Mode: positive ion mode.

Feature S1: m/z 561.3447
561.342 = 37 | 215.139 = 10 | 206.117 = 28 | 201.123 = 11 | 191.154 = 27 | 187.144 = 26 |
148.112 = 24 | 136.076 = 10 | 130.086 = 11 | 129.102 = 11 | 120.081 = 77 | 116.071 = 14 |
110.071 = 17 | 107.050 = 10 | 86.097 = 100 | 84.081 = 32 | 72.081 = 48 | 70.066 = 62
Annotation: Fragments with one fitting formula: 120.081 C8H10N+, 86.097 C5H12N+, 70.066 C4H8N+. Commonly read as 120.081 (phenylalanine immonium), 86.097 (leucine or isoleucine immonium), 70.066 (proline immonium), though other structures fit. Retention 3.4 min.

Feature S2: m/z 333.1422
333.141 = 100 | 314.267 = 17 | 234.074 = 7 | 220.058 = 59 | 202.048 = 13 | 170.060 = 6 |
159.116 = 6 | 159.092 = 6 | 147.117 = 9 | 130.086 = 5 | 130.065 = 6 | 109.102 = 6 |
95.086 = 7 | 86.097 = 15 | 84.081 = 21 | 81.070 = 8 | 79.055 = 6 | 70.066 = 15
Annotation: Best ion formula, uncertain: C15H22N2NaO5+. Retention 3.5 min.
Candidates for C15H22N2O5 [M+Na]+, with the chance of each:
- CC(C)CC(N)C(=O)NC(Cc1ccc(O)c(O)c1)C(=O)O: 11%
- other: 89%

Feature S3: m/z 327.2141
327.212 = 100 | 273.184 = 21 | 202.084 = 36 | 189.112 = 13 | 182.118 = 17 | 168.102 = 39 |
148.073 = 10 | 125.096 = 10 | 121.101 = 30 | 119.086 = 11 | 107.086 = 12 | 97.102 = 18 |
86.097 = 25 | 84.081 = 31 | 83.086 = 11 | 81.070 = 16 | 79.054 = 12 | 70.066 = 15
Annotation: Precursor loses 3 H2O to 273.184. Fragments with one fitting formula: 121.101 C9H13+, 86.097 C5H12N+, 84.081 C5H10N+. Commonly read as 86.097 (leucine or isoleucine immonium), 84.081 (lysine or pipecolate immonium), though other structures fit. Retention 3.6 min.

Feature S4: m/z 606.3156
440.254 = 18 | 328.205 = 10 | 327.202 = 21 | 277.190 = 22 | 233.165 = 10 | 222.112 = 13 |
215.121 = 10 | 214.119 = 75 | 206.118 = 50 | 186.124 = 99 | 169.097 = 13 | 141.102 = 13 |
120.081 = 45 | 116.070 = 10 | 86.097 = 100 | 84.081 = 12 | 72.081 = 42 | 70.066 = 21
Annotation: Fragments with one fitting formula: 120.081 C8H10N+, 86.097 C5H12N+, 72.081 C4H10N+. Commonly read as 120.081 (phenylalanine immonium), 86.097 (leucine or isoleucine immonium), though other structures fit. Retention 3.7 min.

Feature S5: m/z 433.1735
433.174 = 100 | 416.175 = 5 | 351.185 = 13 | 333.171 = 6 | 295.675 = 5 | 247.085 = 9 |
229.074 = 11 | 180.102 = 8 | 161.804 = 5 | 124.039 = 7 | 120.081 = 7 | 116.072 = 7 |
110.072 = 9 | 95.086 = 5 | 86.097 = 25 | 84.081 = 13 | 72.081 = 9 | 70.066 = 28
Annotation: [M+Na]+ of C23H26N2O5; best candidate, uncertain: COc1cc(C=CC(=O)NCCCCNC(=O)C=Cc2ccc(O)cc2)ccc1O. This ion alone may not settle the call. Retention 3.8 min.

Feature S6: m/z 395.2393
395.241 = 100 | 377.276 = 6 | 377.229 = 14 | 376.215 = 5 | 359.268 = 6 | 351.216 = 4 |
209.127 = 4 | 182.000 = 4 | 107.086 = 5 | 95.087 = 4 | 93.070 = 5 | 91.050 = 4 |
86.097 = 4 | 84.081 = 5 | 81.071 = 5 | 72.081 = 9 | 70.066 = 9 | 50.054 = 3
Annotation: Precursor loses H2O to 377.229. Fragments with one fitting formula: 84.081 C5H10N+, 72.081 C4H10N+, 70.066 C4H8N+. Commonly read as 84.081 (lysine or pipecolate immonium), 70.066 (proline immonium), though other structures fit. Retention 4.1 min.

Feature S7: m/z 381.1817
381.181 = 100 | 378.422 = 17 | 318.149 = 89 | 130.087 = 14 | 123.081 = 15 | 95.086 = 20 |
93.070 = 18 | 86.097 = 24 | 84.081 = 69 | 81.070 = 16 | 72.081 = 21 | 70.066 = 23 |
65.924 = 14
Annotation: Fragments with one fitting formula: 86.097 C5H12N+, 84.081 C5H10N+, 72.081 C4H10N+. Commonly read as 86.097 (leucine or isoleucine immonium), 84.081 (lysine or pipecolate immonium), though other structures fit. Tentative formulas, best first: C22H25N2O4+ 0.13. Retention 4.1 min.

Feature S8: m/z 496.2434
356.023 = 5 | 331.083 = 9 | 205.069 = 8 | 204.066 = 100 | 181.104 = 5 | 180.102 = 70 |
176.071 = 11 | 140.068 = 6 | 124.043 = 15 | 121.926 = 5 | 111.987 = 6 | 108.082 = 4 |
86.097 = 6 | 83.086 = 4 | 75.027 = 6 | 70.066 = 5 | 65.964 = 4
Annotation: Fragment formulas: 204.066 C11H10NO3+, 180.102 C10H14NO2+. Best ion formula, uncertain: C27H34N3O6+. Retention 4.3 min.

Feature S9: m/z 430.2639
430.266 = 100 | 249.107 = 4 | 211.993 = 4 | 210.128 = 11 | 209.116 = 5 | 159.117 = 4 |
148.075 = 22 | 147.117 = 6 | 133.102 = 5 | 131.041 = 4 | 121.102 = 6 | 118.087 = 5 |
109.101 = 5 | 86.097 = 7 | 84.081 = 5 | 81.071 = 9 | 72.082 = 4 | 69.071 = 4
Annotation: Fragments with one fitting formula: 147.117 C11H15+, 86.097 C5H12N+, 81.071 C6H9+. Commonly read as 86.097 (leucine or isoleucine immonium), though other structures fit. Retention 4.3 min.

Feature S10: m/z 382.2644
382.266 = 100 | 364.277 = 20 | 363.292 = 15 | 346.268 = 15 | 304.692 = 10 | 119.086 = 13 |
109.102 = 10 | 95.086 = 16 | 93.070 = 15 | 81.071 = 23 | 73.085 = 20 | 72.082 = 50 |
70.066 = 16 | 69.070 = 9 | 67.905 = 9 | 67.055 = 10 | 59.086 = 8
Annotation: Fragments with one fitting formula: 95.086 C7H11+, 81.071 C6H9+, 70.066 C4H8N+. Commonly read as 70.066 (proline immonium), though other structures fit. Retention 4.5 min.

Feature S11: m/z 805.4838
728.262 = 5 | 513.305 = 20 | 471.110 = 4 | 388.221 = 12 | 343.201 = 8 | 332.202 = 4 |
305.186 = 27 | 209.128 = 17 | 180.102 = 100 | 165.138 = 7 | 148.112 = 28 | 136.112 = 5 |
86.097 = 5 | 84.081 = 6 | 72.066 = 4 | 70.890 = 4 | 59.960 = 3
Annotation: Fragments with one fitting formula: 165.138 C10H17N2+, 148.112 C10H14N+, 84.081 C5H10N+. Retention 4.6 min.

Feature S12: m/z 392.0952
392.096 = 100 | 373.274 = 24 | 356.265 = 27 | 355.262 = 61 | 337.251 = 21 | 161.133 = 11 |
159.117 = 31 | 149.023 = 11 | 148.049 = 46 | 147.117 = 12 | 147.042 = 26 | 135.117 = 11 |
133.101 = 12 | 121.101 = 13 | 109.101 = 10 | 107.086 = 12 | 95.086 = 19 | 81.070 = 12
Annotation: Fragments with one fitting formula: 159.117 C12H15+, 121.101 C9H13+, 95.086 C7H11+. Retention 4.8 min.

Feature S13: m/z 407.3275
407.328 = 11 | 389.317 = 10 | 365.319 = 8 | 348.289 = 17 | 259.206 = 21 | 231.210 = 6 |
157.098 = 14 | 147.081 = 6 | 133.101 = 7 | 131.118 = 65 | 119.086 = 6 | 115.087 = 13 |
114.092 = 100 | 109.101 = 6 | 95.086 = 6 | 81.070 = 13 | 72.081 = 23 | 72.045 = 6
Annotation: Likely formula C24H42N2O3 ([M+H]+, ion C24H43N2O3+). Retention 5.2 min.

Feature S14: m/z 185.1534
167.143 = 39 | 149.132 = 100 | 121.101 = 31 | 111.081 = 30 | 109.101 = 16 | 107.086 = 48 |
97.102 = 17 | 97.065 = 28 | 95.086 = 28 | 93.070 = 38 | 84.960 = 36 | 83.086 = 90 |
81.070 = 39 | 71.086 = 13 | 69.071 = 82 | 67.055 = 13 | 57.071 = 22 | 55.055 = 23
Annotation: Precursor loses H2O to 167.143, 2 H2O to 149.132. [M+H]+ of C11H20O2; probably delta-Undecalactone, CCCCCCC1CCCC(=O)O1 or a near isomer. Retention 5.4 min.
Candidates, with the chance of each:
- delta-Undecalactone, CCCCCCC1CCCC(=O)O1 as [M+H]+: 31%
- 11-hydroxyundecanoic acid, O=C(O)CCCCCCCCCCO as [M+H-H2O]+: 6%
- CCCCCCC1(C)CCC(=O)O1 as [M+H]+: 4%
- other: 59%

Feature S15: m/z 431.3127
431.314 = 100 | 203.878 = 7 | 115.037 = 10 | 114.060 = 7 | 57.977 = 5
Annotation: The ion is C25H44NaO4+. This ion alone may not settle the call. Retention 6.8 min.

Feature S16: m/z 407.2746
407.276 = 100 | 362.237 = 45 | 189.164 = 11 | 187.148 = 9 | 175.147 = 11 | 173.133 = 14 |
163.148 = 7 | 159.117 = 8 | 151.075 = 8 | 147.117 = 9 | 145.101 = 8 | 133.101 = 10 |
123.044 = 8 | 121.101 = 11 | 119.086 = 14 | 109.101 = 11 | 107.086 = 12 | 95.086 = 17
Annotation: Fragments with one fitting formula: 173.133 C13H17+, 119.086 C9H11+, 95.086 C7H11+. Retention 7.0 min.

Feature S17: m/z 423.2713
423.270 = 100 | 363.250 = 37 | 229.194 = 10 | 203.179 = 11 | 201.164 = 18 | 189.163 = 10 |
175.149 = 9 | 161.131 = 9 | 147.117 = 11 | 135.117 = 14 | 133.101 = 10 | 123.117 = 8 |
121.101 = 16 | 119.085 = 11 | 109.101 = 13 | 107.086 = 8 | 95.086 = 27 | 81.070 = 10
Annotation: Precursor loses C2H4O2 to 363.250. Likely formula C22H40O6 ([M+Na]+, ion C22H40NaO6+). Retention 7.6 min.

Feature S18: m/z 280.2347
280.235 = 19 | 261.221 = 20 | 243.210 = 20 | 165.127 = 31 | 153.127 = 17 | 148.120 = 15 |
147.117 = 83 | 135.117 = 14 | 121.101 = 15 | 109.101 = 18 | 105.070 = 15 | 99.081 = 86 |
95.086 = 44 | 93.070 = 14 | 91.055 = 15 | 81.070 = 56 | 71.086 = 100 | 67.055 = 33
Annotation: Fragments with one fitting formula: 99.081 C6H11O+, 71.086 C5H11+, 67.055 C5H7+. Retention 7.7 min.

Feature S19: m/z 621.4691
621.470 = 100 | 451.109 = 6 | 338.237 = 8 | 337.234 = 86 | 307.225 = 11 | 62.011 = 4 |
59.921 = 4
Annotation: Best ion formula, uncertain: C35H66NaO7+. Retention 8.0 min.

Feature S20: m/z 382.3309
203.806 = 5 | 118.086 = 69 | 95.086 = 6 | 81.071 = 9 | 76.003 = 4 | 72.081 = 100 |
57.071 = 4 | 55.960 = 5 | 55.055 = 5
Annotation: Tentatively the lipid FA 18:1 amide of valine (C23H43NO3, [M+H]+). Retention 8.1 min.

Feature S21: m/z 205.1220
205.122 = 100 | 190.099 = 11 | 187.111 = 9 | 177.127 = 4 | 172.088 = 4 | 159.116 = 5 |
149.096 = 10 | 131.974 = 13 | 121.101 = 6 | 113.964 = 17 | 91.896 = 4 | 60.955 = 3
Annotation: Precursor loses H2O to 187.111, CO to 177.127, CH2O2 to 159.116. Peaks explained: 187.111 C13H15O+, 177.127 C12H17O+, 149.096 C10H13O+, 121.101 C9H13+. Likely formula C13H16O2 ([M+H]+, ion C13H17O2+). Retention 9.3 min.
Candidates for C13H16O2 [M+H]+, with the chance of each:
- 2,5,7,8-tetramethyl-2H-chromen-6-ol, Cc1c(C)c2c(c(C)c1O)C=CC(C)O2: 41%
- 5-methoxy-2,6,7-trimethyl-2,3-dihydroinden-1-one, COc1cc2c(c(C)c1C)C(=O)C(C)C2: 6%
- other: 53%

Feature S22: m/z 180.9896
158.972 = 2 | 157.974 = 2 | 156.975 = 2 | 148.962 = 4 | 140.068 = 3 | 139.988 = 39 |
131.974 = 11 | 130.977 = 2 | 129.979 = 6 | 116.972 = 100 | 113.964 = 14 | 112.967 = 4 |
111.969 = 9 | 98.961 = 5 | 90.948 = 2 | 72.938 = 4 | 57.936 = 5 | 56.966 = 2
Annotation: Likely inorganic or metal-containing ion. Retention 12.0 min.

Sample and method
Sample origin: Rattus norvegicus
Mass spectrometer: Q Exactive
Latitude and longitude as deposited: 42.06 N, 87.67 W
Method: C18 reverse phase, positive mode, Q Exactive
Time: time point 1
Extract: methanol-water methanol-water (1:1)
Strain: Sprague Dawley
Treatment: control diet
Material: feces
Project: ONR Primary - Stool and Plasma
